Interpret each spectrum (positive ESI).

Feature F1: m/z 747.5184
184.071 (16)
301.141 (100)
469.365 (58) "C24H54O6P+"
575.518 (7)
689.563 (77)
747.526 (49)
Result: Ion formula probably C40H76O10P+. This ion alone may not settle the call. Eluted at 334 s.

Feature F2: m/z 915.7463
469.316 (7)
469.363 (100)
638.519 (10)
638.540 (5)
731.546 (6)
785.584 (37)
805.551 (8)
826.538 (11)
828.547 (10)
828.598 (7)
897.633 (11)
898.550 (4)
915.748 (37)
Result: Ion formula probably C58H100NaO6+. This scan alone may not settle the call. Eluted at 335 s.

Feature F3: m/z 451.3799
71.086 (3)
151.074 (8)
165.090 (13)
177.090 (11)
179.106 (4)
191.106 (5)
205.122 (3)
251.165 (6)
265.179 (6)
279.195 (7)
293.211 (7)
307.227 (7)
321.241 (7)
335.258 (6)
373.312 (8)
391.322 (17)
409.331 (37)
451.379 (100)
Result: Ranked ion formulas (unconfirmed): C28H51O4+ (score 0.73, explains 93%). Under C28H51O4+: main product ions: 409.331 C25H45O4+, 391.322 C25H43O3+, 373.312 C25H41O2+, 335.258 C21H35O3+, 321.241 C20H33O3+, 307.227 C19H31O3+, 293.211 C18H29O3+, 279.195 C17H27O3+, 265.179 C16H25O3+, 251.165 C15H23O3+, 205.122 C13H17O2+, 191.106 C12H15O2+, 179.106 C11H15O2+, 177.090 C11H13O2+, 165.090 C10H13O2+, 151.074 C9H11O2+, 71.086 C5H11+. Neutral losses: C3H6 to 409.331. Eluted at 336 s.

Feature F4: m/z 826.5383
184.073 (1)
621.493 (1)
643.473 (13)
767.467 (18) "C43H69NaO8P+"
808.588 (4)
823.902 (1)
826.541 (100) "precursor"
Result: C46H78NNaO8P+; most likely C46H78NO8P as [M+Na]+. No structure assigned. This scan alone may not settle the call. Eluted at 340 s.

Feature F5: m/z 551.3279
327.079 (13) "C18H16O4P+"
383.141 (24) "C22H24O4P+"
439.206 (55) "C26H32O4P+"
495.266 (43) "C30H40O4P+"
551.331 (100) "precursor"
Result: Tentatively bis(2,4-ditert-butylphenyl) phenyl phosphate, CC(C)(C)c1ccc(OP(=O)(Oc2ccccc2)Oc2ccc(C(C)(C)C)cc2C(C)(C)C)c(C(C)(C)C)c1 (C34H47O4P, [M+H]+). Eluted at 343 s.
Ranked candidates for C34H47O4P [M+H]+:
bis(2,4-ditert-butylphenyl) phenyl phosphate, CC(C)(C)c1ccc(OP(=O)(Oc2ccccc2)Oc2ccc(C(C)(C)C)cc2C(C)(C)C)c(C(C)(C)C)c1: 0.55
none of these: 0.45

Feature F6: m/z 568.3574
327.077 (6) "C18H16O4P+"
383.142 (12) "C22H24O4P+"
439.203 (44) "C26H32O4P+"
495.268 (37) "C30H40O4P+"
551.330 (100) "C34H48O4P+"
568.359 (12) "precursor"
Result: C34H51NO4P+; most likely C34H47O4P as [M+NH4]+. No structure assigned. Eluted at 343 s.
Ranked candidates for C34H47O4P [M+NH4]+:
bis(2,4-ditert-butylphenyl) phenyl phosphate, CC(C)(C)c1ccc(OP(=O)(Oc2ccccc2)Oc2ccc(C(C)(C)C)cc2C(C)(C)C)c(C(C)(C)C)c1: 0.22
CC(C)(C)c1ccc(OP(=O)(Oc2ccc(C(C)(C)C)cc2)Oc2ccc(C(C)(C)C)cc2C(C)(C)C)cc1 (in silico): 0.12
none of these: 0.66

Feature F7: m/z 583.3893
219.173 (100) "C15H23O+"
583.389 (90) "precursor"
Result: Ion formula probably C33H51N4O5+. Eluted at 343 s.
Ranked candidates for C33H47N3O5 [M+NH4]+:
CC(C)(C)c1cc(Cn2c(=O)[nH]c(=O)n(Cc3cc(C(C)(C)C)c(O)c(C(C)(C)C)c3)c2=O)cc(C(C)(C)C)c1O: 0.28
none of these: 0.72

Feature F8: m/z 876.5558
693.486 (12)
778.542 (1)
817.480 (13) "C47H71NaO8P+"
876.557 (100) "precursor"
Result: C50H80NNaO8P+; most likely C50H80NO8P as [M+Na]+. No structure assigned. This scan alone may not settle the call. Eluted at 345 s.

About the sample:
Sample origin: Mus musculus
This injection: time: 16 weeks of age; strain: C57BL/6; material: plasma; treatment: control diet
Study: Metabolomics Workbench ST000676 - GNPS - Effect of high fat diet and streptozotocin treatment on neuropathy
